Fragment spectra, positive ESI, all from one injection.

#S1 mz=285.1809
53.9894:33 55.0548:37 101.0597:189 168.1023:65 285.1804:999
Likely formula C14H24N2O4 ([M+H]+, ion C14H25N2O4+). This scan alone may not settle the call. Elutes at 139 s.
Annotated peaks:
  285.1804 precursor
  168.1023 C9H14NO2+
  101.0597 C5H9O2+
  55.0548 C4H7+

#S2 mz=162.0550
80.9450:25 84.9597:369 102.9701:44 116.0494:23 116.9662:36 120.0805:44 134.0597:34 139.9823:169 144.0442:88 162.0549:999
Tentative composition C9H8NO2+. Elutes at 109 s.

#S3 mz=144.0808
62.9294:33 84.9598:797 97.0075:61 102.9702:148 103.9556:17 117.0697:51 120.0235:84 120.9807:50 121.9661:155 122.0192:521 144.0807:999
Likely inorganic or metal-containing ion. This scan alone may not settle the call. Elutes at 92 s.

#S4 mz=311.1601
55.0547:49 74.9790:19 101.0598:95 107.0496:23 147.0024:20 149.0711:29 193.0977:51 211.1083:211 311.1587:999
Likely formula C15H22N2O5 ([M+H]+, ion C15H23N2O5+). This scan alone may not settle the call. Elutes at 138 s.
Annotated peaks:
  311.1587 precursor
  211.1083 C10H15N2O3+
  193.0977 C10H13N2O2+
  149.0711 C8H9N2O+
  107.0496 C7H7O+
  101.0598 C5H9O2+
  55.0547 C4H7+

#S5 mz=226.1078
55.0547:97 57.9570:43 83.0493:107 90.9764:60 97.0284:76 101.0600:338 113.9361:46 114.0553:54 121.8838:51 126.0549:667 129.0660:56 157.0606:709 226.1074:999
Tentative composition C11H16NO4+. Elutes at 127 s.
Annotated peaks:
  226.1074 precursor
  126.0549 C6H8NO2+
  114.0553 C5H8NO2+
  101.0600 C5H9O2+
  97.0284 C5H5O2+
  83.0493 C5H7O+
  55.0547 C4H7+
Ranked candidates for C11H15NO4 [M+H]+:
  5-(3-hydroxy-2-methyl-4-oxo-1-pyridinyl)pentanoic acid, Cc1c(O)c(=O)ccn1CCCCC(=O)O 35%
  not listed 65%

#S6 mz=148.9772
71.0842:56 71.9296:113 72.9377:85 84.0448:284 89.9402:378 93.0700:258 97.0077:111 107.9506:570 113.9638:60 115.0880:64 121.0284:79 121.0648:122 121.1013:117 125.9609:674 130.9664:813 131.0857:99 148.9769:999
Probably not a sample metabolite as such: iron adduct ion, FeC2H7NO3+. Elutes at 136 s.

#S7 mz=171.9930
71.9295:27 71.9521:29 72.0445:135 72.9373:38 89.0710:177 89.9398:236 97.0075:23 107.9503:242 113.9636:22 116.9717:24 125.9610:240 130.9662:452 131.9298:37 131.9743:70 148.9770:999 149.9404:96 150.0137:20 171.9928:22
Likely inorganic or metal-containing ion. Elutes at 97 s.

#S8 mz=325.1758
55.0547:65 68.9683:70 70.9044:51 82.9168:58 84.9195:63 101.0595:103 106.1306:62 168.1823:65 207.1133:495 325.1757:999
Tentative composition C16H25N2O5+. This scan alone may not settle the call. Elutes at 113 s.
Annotated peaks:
  325.1757 precursor
  207.1133 C11H15N2O2+
  101.0595 C5H9O2+
  55.0547 C4H7+

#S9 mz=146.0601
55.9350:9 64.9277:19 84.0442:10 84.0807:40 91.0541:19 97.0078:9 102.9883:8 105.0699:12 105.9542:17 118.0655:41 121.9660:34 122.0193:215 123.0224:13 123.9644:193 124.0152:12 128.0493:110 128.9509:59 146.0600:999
Composition C9H8NO+; not identified further. Elutes at 138 s.

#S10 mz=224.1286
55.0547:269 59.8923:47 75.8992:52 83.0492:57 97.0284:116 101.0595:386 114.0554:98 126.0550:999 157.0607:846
Low-mass fragments fit 126.0550 C6H8NO2+, 114.0554 C5H8NO2+, 101.0595 C5H9O2+, 97.0284 C5H5O2+, 83.0492 C5H7O+, 55.0547 C4H7+. Elutes at 115 s.

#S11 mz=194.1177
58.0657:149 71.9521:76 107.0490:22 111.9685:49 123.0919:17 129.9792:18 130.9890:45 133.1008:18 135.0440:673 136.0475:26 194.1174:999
Tentatively (4-carboxyphenyl)methyl-trimethylazanium, C[N+](C)(C)Cc1ccc(C(=O)O)cc1 or a related isomer (C11H16NO2, [M]+). Elutes at 139 s.
Annotated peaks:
  194.1174 precursor
  135.0440 C8H7O2+ (loss of C3H9N)
  58.0657 C3H8N+
Ranked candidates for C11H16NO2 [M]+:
  (4-carboxyphenyl)methyl-trimethylazanium, C[N+](C)(C)Cc1ccc(C(=O)O)cc1 30%
  (3-carboxyphenyl)methyl-trimethylazanium, C[N+](C)(C)Cc1cccc(C(=O)O)c1 3%
  not listed 67%

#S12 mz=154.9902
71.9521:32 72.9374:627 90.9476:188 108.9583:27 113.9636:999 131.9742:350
Likely inorganic or metal-containing ion. Elutes at 123 s.

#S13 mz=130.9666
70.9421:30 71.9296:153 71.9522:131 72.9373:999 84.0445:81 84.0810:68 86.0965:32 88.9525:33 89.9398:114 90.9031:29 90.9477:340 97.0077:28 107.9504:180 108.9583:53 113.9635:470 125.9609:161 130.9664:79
Likely inorganic or metal-containing ion. Elutes at 131 s.

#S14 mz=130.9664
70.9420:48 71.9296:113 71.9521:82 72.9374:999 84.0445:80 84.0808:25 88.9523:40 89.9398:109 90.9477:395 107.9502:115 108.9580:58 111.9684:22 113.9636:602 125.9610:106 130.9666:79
Likely inorganic or metal-containing ion. Elutes at 110 s.

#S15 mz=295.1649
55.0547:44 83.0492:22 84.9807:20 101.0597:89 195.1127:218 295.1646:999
Composition C15H23N2O4+; not identified further. This scan alone may not settle the call. Elutes at 128 s.
Annotated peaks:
  295.1646 precursor
  195.1127 C10H15N2O2+
  101.0597 C5H9O2+
  83.0492 C5H7O+
  55.0547 C4H7+

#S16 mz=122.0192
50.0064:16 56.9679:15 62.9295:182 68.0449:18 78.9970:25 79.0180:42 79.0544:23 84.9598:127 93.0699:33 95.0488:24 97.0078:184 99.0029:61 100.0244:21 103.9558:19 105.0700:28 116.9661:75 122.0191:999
Not annotated. Elutes at 121 s.

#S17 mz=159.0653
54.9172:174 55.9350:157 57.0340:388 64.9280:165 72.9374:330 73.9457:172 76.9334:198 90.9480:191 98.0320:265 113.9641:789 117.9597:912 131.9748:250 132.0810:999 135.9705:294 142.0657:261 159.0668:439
Tentative composition C7H11O4+. This scan alone may not settle the call. Some main peaks are unassigned, so the spectrum may be mixed. Elutes at 132 s.

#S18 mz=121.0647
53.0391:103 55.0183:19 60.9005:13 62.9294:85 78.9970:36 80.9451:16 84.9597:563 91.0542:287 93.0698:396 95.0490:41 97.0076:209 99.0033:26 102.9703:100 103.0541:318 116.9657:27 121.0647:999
Composition C8H9O+; not identified further. This scan alone may not settle the call. Elutes at 100 s.
Annotated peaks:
  121.0647 precursor
  103.0541 C8H7+ (loss of H2O)
  95.0490 C6H7O+ (loss of C2H2)
  93.0698 C7H9+ (loss of CO)
  91.0542 C7H7+ (loss of CH2O)
  53.0391 C4H5+ (loss of C4H4O)

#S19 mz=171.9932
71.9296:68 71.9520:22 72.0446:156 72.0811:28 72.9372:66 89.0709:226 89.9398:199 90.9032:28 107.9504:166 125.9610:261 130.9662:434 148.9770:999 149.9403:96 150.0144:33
Likely inorganic or metal-containing ion. Elutes at 131 s.

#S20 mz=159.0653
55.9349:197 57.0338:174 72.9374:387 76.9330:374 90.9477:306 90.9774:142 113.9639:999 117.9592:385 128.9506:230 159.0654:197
Tentative composition C7H11O4+. This scan alone may not settle the call. Some main peaks are unassigned, so the spectrum may be mixed. Elutes at 112 s.

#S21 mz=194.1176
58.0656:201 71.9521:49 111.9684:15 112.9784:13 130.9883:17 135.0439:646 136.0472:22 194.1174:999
Tentatively (4-carboxyphenyl)methyl-trimethylazanium, C[N+](C)(C)Cc1ccc(C(=O)O)cc1 (C11H16NO2, [M]+). Elutes at 117 s.
Annotated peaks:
  194.1174 precursor
  135.0439 C8H7O2+ (loss of C3H9N)
  58.0656 C3H8N+
Ranked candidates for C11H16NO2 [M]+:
  (4-carboxyphenyl)methyl-trimethylazanium, C[N+](C)(C)Cc1ccc(C(=O)O)cc1 57%
  (3-carboxyphenyl)methyl-trimethylazanium, C[N+](C)(C)Cc1cccc(C(=O)O)c1 6%
  not listed 37%

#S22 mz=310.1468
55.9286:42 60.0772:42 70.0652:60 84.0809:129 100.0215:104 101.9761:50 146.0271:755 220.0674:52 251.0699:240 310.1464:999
Tentative composition C16H24NO3S+. This scan alone may not settle the call. Elutes at 125 s.
Annotated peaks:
  310.1464 precursor
  146.0271 C5H8NO2S+
  100.0215 C4H6NS+
  84.0809 C5H10N+
  70.0652 C4H8N+
Ranked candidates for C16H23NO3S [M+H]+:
  CCC(C)(C)c1ccc(OCC2NC(C(=O)O)CS2)cc1 24%
  Cc1ccc(C(C)(C)C)c(OCC2NC(C(=O)O)CS2)c1 7%
  not listed 69%

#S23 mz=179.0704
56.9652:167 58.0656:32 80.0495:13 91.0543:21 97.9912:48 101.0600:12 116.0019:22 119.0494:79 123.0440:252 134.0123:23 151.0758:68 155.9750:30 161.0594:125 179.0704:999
Likely formula C10H10O3 ([M+H]+, ion C10H11O3+). Elutes at 133 s.
Annotated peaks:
  179.0704 precursor
  161.0594 C10H9O2+ (loss of H2O)
  151.0758 C9H11O2+ (loss of CO)
  123.0440 C7H7O2+ (loss of C3H4O)
  119.0494 C8H7O+ (loss of C2H4O2)
  91.0543 C7H7+ (loss of C3H4O3)
Ranked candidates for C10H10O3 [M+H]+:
  5,6-dihydroxy-2-methyl-2,3-dihydroinden-1-one, CC1Cc2cc(O)c(O)cc2C1=O 9%
  Coniferyl aldehyde, COc1cc(C=CC=O)ccc1O 5%
  not listed 86%

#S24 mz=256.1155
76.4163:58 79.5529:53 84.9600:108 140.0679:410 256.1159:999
Tentative composition C10H19NNaO5+. Likely class: Carboxylic acids and derivatives. This scan alone may not settle the call. Elutes at 96 s.
Annotated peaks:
  256.1159 precursor
  140.0679 C5H11NNaO2+

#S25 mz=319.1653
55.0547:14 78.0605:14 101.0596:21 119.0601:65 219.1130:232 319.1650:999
Likely formula C17H22N2O4 ([M+H]+, ion C17H23N2O4+). This scan alone may not settle the call. Elutes at 134 s.
Annotated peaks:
  319.1650 precursor
  219.1130 C12H15N2O2+
  119.0601 C7H7N2+
  101.0596 C5H9O2+
  55.0547 C4H7+

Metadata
Species: Rattus
Mass spectrometer: Q Exactive
Study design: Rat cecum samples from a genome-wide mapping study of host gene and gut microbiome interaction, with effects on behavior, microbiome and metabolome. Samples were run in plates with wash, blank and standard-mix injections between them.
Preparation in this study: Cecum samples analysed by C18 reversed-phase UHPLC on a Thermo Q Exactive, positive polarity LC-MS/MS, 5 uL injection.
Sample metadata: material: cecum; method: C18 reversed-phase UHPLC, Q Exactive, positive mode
Study: SEED - Rat Cecum
Repository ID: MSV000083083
